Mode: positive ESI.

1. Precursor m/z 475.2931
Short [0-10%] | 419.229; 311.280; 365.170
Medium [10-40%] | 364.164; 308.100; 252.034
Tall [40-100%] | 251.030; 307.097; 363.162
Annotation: Best ion formula, uncertain: C26H35N8O+. This ion alone may not settle the call. Much of the strong signal is not assigned to this ion. Retention time: 5.7 min.

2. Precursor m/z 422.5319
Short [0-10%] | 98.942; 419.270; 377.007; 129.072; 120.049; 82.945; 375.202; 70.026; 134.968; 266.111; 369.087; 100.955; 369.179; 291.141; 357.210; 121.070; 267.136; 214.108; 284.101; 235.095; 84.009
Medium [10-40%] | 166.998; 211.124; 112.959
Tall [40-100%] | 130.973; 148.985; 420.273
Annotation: Likely inorganic or metal-containing ion. Confidence 0.80. Retention time: 4.8 min.

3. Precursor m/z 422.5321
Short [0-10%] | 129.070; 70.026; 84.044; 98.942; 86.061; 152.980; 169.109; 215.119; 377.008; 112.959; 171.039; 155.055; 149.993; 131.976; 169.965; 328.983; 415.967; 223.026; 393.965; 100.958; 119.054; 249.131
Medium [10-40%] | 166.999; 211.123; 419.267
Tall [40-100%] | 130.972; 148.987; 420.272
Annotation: Likely inorganic or metal-containing ion. Confidence 0.80. Retention time: 4.8 min.

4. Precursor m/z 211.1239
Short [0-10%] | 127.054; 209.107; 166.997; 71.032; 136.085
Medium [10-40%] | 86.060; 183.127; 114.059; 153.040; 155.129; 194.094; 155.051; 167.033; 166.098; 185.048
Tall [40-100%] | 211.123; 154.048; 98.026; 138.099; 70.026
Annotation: Low-mass fragments fit 127.054 C10H7+. Retention time: 5.4 min.

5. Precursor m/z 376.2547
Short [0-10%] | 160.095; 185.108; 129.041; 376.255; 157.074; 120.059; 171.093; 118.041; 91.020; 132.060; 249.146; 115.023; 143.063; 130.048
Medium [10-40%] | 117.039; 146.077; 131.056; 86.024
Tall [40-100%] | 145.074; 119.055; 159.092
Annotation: Low-mass fragments fit 159.092 C10H11N2+, 86.024 C3H4NO2+. Commonly read as 159.092 (tryptophan immonium), though other structures fit. Retention time: 5.7 min.

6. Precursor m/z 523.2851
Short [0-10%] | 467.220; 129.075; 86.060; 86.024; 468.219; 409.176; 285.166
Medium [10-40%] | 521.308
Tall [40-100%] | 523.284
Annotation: Low-mass fragments fit 86.060 C4H8NO+, 86.024 C3H4NO2+. Retention time: 5.5 min.

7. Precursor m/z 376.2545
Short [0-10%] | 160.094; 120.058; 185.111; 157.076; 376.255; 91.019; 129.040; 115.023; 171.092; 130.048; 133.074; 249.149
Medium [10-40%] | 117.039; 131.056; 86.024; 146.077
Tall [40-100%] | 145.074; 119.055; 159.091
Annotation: Low-mass fragments fit 159.091 C10H11N2+, 86.024 C3H4NO2+. Commonly read as 159.091 (tryptophan immonium), though other structures fit. Retention time: 5.7 min.

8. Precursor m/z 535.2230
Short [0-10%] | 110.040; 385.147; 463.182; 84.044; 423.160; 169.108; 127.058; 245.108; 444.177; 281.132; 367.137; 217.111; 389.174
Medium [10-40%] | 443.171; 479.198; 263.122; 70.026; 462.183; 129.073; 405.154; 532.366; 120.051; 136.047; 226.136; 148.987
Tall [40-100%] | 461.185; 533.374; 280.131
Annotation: Low-mass fragments fit 169.108 C7H13N4O+, 84.044 C4H6NO+. Retention time: 4.8 min.

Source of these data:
Organism or sample type: Staphylococcus sp.
Mass spectrometer: impact HD
Setting: human skin isolate
Material: culture extract of skin isolate
Extract: SPE HLB, 100% MeOH elution
Medium: TSB
Dataset: Human Skin Microbiome Isolates
